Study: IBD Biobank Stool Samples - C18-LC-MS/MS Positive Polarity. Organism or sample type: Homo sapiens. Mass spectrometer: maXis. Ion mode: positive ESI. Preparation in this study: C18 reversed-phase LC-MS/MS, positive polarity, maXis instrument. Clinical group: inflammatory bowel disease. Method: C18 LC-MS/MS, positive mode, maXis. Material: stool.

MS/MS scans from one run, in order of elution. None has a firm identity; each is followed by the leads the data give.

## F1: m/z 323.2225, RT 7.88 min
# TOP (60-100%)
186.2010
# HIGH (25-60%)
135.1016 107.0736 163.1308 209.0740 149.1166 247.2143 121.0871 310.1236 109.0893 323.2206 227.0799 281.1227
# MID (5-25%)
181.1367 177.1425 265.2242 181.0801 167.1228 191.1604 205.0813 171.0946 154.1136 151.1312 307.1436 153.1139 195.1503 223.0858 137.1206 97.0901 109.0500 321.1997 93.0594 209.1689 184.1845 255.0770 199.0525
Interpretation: Low-mass fragments fit 163.1308 C8H19O3+, 149.1166 C7H17O3+, 135.1016 C6H15O3+.

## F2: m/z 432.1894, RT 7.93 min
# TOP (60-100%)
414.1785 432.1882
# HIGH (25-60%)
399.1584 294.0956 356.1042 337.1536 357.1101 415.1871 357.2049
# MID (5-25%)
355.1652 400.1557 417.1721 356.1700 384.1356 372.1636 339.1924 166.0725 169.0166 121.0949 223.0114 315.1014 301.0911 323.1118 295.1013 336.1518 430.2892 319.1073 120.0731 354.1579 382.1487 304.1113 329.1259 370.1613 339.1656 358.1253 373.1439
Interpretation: Neutral losses: H2O to 414.1785.

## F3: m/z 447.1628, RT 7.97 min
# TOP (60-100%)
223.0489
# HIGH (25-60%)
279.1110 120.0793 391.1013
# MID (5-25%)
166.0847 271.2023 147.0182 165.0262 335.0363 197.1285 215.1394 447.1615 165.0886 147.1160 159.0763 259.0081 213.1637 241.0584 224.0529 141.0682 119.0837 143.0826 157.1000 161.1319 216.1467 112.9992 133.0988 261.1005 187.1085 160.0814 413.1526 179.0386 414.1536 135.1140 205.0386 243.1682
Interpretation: Neutral losses: C4H8 to 391.1013. Low-mass fragments fit 161.1319 C12H17+, 157.1000 C12H13+, 147.1160 C11H15+. Candidate ion formulas, none certain: C22H24N4NaO5+ (95% of fragment height).

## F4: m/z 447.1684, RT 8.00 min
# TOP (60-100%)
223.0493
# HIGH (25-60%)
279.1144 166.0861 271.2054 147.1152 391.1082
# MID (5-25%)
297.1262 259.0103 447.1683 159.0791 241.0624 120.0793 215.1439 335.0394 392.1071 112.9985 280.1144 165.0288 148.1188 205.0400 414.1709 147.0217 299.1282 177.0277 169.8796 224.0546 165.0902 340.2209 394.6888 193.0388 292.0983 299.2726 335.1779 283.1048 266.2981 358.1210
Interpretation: Candidate ion formulas, none certain: C21H27N4O5S+ (86% of fragment height).

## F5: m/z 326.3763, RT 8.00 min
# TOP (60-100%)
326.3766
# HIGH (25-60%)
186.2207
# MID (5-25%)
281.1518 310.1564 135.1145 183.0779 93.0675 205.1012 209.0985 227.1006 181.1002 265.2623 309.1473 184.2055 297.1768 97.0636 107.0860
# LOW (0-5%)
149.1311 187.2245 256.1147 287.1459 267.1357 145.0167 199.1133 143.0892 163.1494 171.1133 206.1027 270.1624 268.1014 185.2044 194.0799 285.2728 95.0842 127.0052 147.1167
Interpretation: [M]+ of C22H48N; a weak lead is Didecyl-dimethylammonium, CCCCCCCCCC[N+](C)(C)CCCCCCCCCC or something close to it.

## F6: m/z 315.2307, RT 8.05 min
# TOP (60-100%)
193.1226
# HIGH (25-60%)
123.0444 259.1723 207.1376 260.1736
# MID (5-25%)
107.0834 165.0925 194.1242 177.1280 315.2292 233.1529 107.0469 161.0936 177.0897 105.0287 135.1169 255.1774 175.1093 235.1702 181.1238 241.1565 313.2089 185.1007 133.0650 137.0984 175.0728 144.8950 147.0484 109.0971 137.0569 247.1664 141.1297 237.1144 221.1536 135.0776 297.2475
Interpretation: Neutral losses: C5H8 to 247.1664. Low-mass fragments fit 135.1169 C10H15+, 123.0444 C7H7O2+.

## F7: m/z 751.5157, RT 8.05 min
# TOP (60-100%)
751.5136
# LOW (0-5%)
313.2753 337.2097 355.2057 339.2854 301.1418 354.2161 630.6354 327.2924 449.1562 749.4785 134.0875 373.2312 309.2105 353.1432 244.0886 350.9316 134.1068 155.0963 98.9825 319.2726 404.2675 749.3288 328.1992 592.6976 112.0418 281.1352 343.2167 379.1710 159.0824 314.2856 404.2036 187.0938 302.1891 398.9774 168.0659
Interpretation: Best ion formula, uncertain: C37H76NaO13+. Another ion of the same compound would help confirm this.

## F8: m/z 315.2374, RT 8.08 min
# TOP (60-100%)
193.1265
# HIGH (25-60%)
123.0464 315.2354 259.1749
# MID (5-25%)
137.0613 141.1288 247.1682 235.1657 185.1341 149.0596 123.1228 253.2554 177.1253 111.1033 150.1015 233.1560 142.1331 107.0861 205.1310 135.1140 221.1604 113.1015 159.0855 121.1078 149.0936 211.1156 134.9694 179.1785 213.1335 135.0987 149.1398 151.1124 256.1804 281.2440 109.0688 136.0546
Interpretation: Neutral losses: C4H8 to 259.1749. Low-mass fragments fit 149.1398 C5H17N4O+, 107.0861 C8H11+.
